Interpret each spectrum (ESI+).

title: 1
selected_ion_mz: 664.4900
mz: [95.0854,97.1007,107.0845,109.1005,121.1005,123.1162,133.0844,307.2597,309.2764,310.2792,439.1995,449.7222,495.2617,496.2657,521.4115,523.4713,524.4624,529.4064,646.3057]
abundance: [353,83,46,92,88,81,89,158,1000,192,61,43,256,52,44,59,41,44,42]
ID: By mass alone: 123.1162 C9H15+, 121.1005 C9H13+, 109.1005 C8H13+, 97.1007 C7H13+, 95.0854 C7H11+. No confident formula. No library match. Retention time: 995 s.

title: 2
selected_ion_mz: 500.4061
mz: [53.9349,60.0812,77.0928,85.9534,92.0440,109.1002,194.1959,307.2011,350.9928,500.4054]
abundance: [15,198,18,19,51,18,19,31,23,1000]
annotation: [null,"C3H10N+",null,null,null,"C8H13+",null,null,null,"C32H54NO3+ precursor"]
ID: Tentative composition C32H54NO3+. Retention time: 998 s.
Chance of each structure for C32H53NO3 [M+H]+: CCCNC(=O)CCC(C)C1CCC2(C)C3=C(CCC12C)C1(C)CCC(OC(C)=O)C(C)(C)C1CC3, p=0.17 | something else, p=0.83

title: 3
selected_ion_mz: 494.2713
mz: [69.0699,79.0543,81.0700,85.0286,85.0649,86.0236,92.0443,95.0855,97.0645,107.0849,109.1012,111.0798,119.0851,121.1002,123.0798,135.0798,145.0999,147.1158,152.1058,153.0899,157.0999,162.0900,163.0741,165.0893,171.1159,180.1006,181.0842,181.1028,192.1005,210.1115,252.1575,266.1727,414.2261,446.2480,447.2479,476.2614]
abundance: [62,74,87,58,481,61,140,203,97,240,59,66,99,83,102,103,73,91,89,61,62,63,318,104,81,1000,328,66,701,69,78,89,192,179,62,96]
annotation: ["C5H9+","C6H7+","C6H9+","C4H5O2+","C5H9O+","C3H4NO2+",null,"C7H11+","C6H9O+","C8H11+","C8H13+","C7H11O+","C9H11+","C9H13+","C8H11O+","C9H11O+","C11H13+","C11H15+","C9H14NO+","C9H13O2+","C12H13+","C10H12NO+","C10H11O2+","C10H13O2+","C13H15+","C10H14NO2+","C10H13O3+",null,"C11H14NO2+","C11H16NO3+","C14H22NO3+","C15H24NO3+","C24H32NO5+ loss of C2H8O3",null,null,"C26H38NO7+ loss of H2O"]
ID: Tentative composition C26H40NO8+. Retention time: 1002 s.

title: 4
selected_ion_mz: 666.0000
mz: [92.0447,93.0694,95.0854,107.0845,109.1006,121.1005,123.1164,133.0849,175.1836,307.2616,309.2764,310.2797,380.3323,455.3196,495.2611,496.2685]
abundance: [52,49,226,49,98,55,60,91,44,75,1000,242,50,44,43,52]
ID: By mass alone: 123.1164 C9H15+, 121.1005 C9H13+, 109.1006 C8H13+, 95.0854 C7H11+. No confident formula. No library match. Retention time: 1002 s.

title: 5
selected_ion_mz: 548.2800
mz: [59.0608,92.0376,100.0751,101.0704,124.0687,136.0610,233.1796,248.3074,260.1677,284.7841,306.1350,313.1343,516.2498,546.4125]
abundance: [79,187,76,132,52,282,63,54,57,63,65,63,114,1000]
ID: By mass alone: 136.0610 C5H6N5+, 101.0704 C4H9N2O+, 100.0751 C5H10NO+. No confident formula. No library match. Retention time: 1004 s.

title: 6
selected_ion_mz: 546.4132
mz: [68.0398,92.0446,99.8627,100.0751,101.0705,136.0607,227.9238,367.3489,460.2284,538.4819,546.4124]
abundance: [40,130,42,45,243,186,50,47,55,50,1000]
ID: By mass alone: 101.0705 C4H9N2O+, 100.0751 C5H10NO+. No confident formula. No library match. Retention time: 1004 s.

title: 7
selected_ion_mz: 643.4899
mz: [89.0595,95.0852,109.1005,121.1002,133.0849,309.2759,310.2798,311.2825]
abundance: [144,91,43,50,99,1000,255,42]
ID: By mass alone: 133.0849 C6H13O3+, 121.1002 C9H13+, 95.0852 C7H11+, 89.0595 C4H9O2+. No confident formula. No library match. Retention time: 1005 s.

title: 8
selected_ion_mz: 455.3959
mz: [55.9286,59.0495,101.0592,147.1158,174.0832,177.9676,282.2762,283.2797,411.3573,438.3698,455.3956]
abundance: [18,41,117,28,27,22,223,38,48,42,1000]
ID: Neutral losses: NH3 to 438.3698. By mass alone: 147.1158 C11H15+, 101.0592 C5H9O2+. No confident formula. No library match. Retention time: 1011 s.

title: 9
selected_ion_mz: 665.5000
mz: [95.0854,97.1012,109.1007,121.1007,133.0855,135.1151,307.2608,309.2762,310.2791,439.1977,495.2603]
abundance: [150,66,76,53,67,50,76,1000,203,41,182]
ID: By mass alone: 133.0855 C6H13O3+, 121.1007 C9H13+, 109.1007 C8H13+, 97.1012 C7H13+, 95.0854 C7H11+. No confident formula. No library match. Retention time: 1011 s.

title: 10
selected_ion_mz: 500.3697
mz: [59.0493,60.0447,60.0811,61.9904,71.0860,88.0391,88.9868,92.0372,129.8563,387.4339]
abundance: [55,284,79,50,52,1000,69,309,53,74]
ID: By mass alone: 88.0391 C3H6NO2+, 60.0447 C2H6NO+, 59.0493 C3H7O+. No confident formula. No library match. Retention time: 1012 s.

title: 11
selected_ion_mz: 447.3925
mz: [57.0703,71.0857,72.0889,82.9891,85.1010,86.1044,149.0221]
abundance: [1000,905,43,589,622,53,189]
annotation: ["C4H9+","C5H11+",null,"H4O3P+","C6H13+",null,null]
ID: C26H56O3P+; most likely C26H55O3P as [M+H]+. No structure assigned. Retention time: 1013 s.
Chance of each structure for C26H55O3P [M+H]+: ditridecyl hydrogen phosphite, CCCCCCCCCCCCCOP(O)OCCCCCCCCCCCCC, p=0.30 | bis(11-methyldodecyl) hydrogen phosphite, CC(C)CCCCCCCCCCOP(O)OCCCCCCCCCCC(C)C, p=0.07 | octyl bis(3,5,5-trimethylhexyl) phosphite, CCCCCCCCOP(OCCC(C)CC(C)(C)C)OCCC(C)CC(C)(C)C, p=0.04 | decyl dioctyl phosphite, CCCCCCCCCCOP(OCCCCCCCC)OCCCCCCCC, p=0.04 | CC(C)CCCCCCCOP(OCCCCCC(C)C)OCCCCCC(C)C (in silico), p=0.03 | something else, p=0.52

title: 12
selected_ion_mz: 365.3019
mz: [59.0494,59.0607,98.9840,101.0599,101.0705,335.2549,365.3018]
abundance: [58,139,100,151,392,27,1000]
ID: By mass alone: 101.0705 C4H9N2O+, 101.0599 C5H9O2+, 59.0607 C2H7N2+, 59.0494 C3H7O+. No confident formula. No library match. Retention time: 1013 s.

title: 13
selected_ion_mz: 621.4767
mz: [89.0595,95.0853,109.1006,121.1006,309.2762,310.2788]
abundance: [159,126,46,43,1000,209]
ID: By mass alone: 95.0853 C7H11+, 89.0595 C4H9O2+. No confident formula. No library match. Retention time: 1014 s.

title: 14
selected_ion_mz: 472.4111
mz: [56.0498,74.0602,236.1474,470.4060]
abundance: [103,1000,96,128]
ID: Candidate ion formulas, none certain: C31H54NO2+ (46% of fragment height). Top candidate: [M+H]+ of C31H53NO2. Assuming C31H54NO2+: assigned ions: 74.0602 C3H8NO+, 56.0498 C3H6N+. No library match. Retention time: 1016 s.

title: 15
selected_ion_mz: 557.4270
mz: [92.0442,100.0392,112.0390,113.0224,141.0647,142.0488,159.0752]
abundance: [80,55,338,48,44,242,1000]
annotation: [null,"C4H6NO2+","C5H6NO2+","C5H5O3+","C6H9N2O2+","C6H8NO3+","C6H11N2O3+"]
ID: Tentative composition C34H57N2O4+. Retention time: 1017 s.

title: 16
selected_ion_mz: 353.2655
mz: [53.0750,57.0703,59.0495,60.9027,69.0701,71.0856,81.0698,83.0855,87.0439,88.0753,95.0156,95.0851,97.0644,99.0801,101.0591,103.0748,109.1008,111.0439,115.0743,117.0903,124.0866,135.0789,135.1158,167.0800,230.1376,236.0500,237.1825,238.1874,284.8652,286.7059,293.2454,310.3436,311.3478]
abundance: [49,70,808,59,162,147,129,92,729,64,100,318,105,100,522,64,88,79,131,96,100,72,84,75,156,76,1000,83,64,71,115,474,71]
annotation: [null,"C4H9+","C3H7O+",null,"C5H9+","C5H11+","C6H9+","C6H11+","C4H7O2+",null,null,"C7H11+","C6H9O+","C6H11O+","C5H9O2+","C5H11O2+","C8H13+","C6H7O2+","C6H11O2+","C6H13O2+",null,"C9H11O+","C10H15+",null,null,null,null,null,null,null,"C19H33O2+ loss of C2H4O2",null,null]
ID: Tentative composition C21H37O4+. Retention time: 1021 s.

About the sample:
Organism or sample type: Theonella swinhoei
Instrument: Q Exactive
Material: whole sponge extract
Strain: yellow chemotype
Dataset: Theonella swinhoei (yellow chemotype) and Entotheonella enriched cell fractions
